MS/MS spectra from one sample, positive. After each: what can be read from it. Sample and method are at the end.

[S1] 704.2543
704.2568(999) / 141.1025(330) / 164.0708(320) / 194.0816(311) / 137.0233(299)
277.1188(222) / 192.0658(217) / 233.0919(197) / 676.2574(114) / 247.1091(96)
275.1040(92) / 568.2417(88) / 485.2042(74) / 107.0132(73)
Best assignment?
Fragments with one fitting formula: 141.1025 C7H13N2O+. RT = 446 s

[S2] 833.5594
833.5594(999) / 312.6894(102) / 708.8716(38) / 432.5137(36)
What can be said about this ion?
Ion formula probably C42H82NaO14+. Another ion of the same compound would help confirm this. RT = 541 s

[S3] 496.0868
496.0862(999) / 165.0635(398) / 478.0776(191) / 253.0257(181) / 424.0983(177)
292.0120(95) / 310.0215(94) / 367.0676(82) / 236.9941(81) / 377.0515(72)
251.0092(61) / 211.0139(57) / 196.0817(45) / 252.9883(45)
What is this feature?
Mass differences fit H2O to 478.0776. RT = 211 s

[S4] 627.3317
627.3329(999) C26H48N6NaO10+ precursor / 441.2323(790) / 527.3174(659) / 241.1160(453) C9H18N2NaO4+ / 341.2160(358)
141.0999(246) C5H14N2NaO+ / 541.2484(91) C22H38N4NaO10+ (loss of C4H10N2) / 223.1061(60) C9H16N2NaO3+ / 106.0633(44) C5H9NNa+ / 123.0896(38) C5H12N2Na+
609.3369(35) / 297.2280(31) / 212.8858(27) / 469.1595(27)
What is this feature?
[M+Na]+ of C26H48N6O10; best candidate, uncertain: NCCCCN(O)C(=O)CCC(=O)NCCCCCN(O)C(=O)CCC(=O)NCCCCCN(O)C(=O)CCC(=O)O. RT = 255 s.
Ranked candidates for C26H48N6O10 [M+Na]+: 55% NCCCCN(O)C(=O)CCC(=O)NCCCCCN(O)C(=O)CCC(=O)NCCCCCN(O)C(=O)CCC(=O)O; 45% not listed

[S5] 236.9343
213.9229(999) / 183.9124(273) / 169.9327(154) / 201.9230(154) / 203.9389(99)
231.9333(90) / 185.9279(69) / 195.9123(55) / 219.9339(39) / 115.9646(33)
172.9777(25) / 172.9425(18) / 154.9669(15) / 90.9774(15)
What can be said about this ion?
Likely inorganic or metal-containing ion. RT = 306 s

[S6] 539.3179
539.3167(999) C23H44N6NaO7+ precursor / 439.2164(247) C18H32N4NaO7+ / 239.1005(192) C9H16N2NaO4+ / 339.2005(185) / 139.0845(69) C5H12N2NaO+
223.1060(34) C9H16N2NaO3+ / 106.0632(32) C5H9NNa+ / 84.0815(22) C5H10N+ / 323.1211(15) C13H20N2NaO6+ / 123.0058(13) C4H4NaO3+
159.1219(13) / 465.9777(12) / 158.8797(12) / 94.1311(11)
Which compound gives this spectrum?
[M+Na]+ of C23H44N6O7, probably abloxime / IC202C, NCCCCCN(O)C(=O)CCC(=O)NCCCCCN(O)C(=O)CCC(=O)NCCCCC=NO. RT = 252 s.
Ranked candidates for C23H44N6O7 [M+Na]+: 72% abloxime / IC202C, NCCCCCN(O)C(=O)CCC(=O)NCCCCCN(O)C(=O)CCC(=O)NCCCCC=NO; 28% not listed

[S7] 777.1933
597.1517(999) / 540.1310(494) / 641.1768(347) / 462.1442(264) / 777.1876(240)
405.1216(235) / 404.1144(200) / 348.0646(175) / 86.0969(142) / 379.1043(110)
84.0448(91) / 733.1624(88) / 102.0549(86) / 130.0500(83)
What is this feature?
Fragments with one fitting formula: 130.0500 C5H8NO3+, 102.0549 C4H8NO2+, 86.0969 C5H12N+, 84.0448 C4H6NO+. RT = 415 s

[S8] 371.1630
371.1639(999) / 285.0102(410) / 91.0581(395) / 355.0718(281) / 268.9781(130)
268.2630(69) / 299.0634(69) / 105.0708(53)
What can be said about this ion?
Likely siloxane background ion. RT = 484 s

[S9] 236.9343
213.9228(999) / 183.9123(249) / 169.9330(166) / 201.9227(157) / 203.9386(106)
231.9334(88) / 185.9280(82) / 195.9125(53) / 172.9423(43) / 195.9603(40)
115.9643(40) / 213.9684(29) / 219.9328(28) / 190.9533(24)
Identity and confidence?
Likely inorganic or metal-containing ion. RT = 233 s

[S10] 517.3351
517.3346(999) C23H45N6O7+ precursor / 201.1236(618) C9H17N2O3+ / 100.0762(463) C5H10NO+ / 319.2340(351) C14H31N4O4+ / 84.0814(350) C5H10N+
181.0972(343) C9H13N2O2+ / 153.1023(238) C8H13N2O+ / 199.1078(230) C9H15N2O3+ / 102.0918(185) C5H12NO+ / 82.0657(167) C5H8N+
100.0398(161) C4H6NO2+ / 99.0921(149) C5H11N2+ / 154.0864(129) C8H12NO2+ / 165.1022(92) C9H13N2O+
What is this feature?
[M+H]+ of C23H44N6O7; a weak lead is abloxime / IC202C, NCCCCCN(O)C(=O)CCC(=O)NCCCCCN(O)C(=O)CCC(=O)NCCCCC=NO or something close to it. RT = 248 s.
Ranked candidates for C23H44N6O7 [M+H]+: 21% abloxime / IC202C, NCCCCCN(O)C(=O)CCC(=O)NCCCCCN(O)C(=O)CCC(=O)NCCCCC=NO; 79% not listed

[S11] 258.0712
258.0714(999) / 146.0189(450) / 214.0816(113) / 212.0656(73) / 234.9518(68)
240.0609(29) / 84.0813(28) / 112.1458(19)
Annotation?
Mass differences fit CO2 to 214.0816, CH2O2 to 212.0656. Formula candidates: C12H17ClNOS+ 0.21; C11H17NO2PS+ 0.09. RT = 147 s

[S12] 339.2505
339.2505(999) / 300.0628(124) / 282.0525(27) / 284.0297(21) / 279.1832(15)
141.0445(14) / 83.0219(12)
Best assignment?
Composition C18H36NaO4+; not identified further. Another ion of the same compound would help confirm this. RT = 467 s

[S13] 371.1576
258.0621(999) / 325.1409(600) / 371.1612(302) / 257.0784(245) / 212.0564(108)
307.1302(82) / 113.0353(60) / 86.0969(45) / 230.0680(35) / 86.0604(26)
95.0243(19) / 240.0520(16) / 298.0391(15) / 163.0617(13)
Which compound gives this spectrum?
Unassigned. RT = 329 s

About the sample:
MS platform: Q Exactive
Dose: 5 uM iron
Material: siderophore standard mixture
Run type: standard
Study: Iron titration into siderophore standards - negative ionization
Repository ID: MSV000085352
